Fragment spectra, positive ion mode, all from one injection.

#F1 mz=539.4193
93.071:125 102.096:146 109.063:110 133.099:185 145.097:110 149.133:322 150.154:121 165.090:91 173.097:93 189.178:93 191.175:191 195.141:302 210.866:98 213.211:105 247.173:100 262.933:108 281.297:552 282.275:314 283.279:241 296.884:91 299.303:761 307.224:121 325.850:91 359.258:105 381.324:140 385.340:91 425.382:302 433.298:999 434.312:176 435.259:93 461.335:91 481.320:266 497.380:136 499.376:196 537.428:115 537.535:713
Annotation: Fragments with one fitting formula: 149.133 C11H17+, 93.071 C7H9+. Eluted at 16.5 min.

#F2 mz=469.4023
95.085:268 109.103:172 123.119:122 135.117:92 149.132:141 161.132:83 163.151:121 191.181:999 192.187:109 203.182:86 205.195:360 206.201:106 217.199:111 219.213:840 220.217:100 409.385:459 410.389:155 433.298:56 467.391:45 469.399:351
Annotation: Likely formula C32H52O2 ([M+H]+, ion C32H53O2+). Class: Prenol lipids. Eluted at 16.5 min.
Peak assignments: 95.085: C7H11+; 135.117: C10H15+; 149.132: C11H17+; 161.132: C12H17+; 191.181: C14H23+; 205.195: C15H25+; 219.213: C16H27+; 409.385: C30H49+ loss of C2H4O2; 469.399: C32H53O2+ precursor
Chance of each structure for C32H52O2 [M+H]+: 5% beta-amyrin acetate, CC(=O)OC1CCC2(C)C(CCC3(C)C2CC=C2C4CC(C)(C)CCC4(C)CCC23C)C1(C)C; 5% CC(=O)OC1CCC2(C)C(CCC3(C)C2CC=C2C4C(C)C(C)CCC4(C)CCC23C)C1(C)C; 90% something else

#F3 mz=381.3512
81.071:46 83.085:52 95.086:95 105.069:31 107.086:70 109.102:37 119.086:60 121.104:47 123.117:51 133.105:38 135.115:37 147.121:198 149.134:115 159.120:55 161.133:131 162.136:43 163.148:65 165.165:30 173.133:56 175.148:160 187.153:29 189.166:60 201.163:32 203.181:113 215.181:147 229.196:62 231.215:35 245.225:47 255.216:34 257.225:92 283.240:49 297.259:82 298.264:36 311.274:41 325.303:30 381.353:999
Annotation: Ion formula C28H45+; adduct and structure open. Class: Steroids and steroid derivatives. Eluted at 16.7 min.
Peak assignments: 81.071: C6H9+; 83.085: C6H11+; 95.086: C7H11+; 105.069: C8H9+; 107.086: C8H11+; 109.102: C8H13+; 119.086: C9H11+; 123.117: C9H15+; 135.115: C10H15+; 149.134: C11H17+; 161.133: C12H17+; 163.148: C12H19+; 165.165: C12H21+; 173.133: C13H17+; 175.148: C13H19+; 201.163: C15H21+; 203.181: C15H23+; 215.181: C16H23+; 229.196: C17H25+; 245.225: C18H29+; 257.225: C19H29+; 283.240: C21H31+ loss of C7H14; 297.259: C22H33+ loss of C6H12; 311.274: C23H35+ loss of C5H10; 381.353: C28H45+ precursor
Chance of each structure: 7% 24-Methylenecholesterol, C=C(CCC(C)C1CCC2C3CC=C4CC(O)CCC4(C)C3CCC12C)C(C)C as [M+H-H2O]+; 4% CC(CC1=CCCCC1)C1CCC2C3CC=C4CCCCC4(C)C3CCC12C as [M+H]+; 3% CC(C=CC(C)C(C)C)=C1CCC2C3CC=C4CCCCC4(C)C3CCC12C as [M+H]+; 3% CCC(C)(O)CCCC(C)C1CCC2C3CC=C4CC(O)CCC4(C)C3CCC12C as [M+H-2H2O]+; 83% something else

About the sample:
Acquired on: Maxis II q-TOF
Preparation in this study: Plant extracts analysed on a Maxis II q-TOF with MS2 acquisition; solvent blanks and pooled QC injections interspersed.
Run type: pooled QC
Project: Various plant parts
Repository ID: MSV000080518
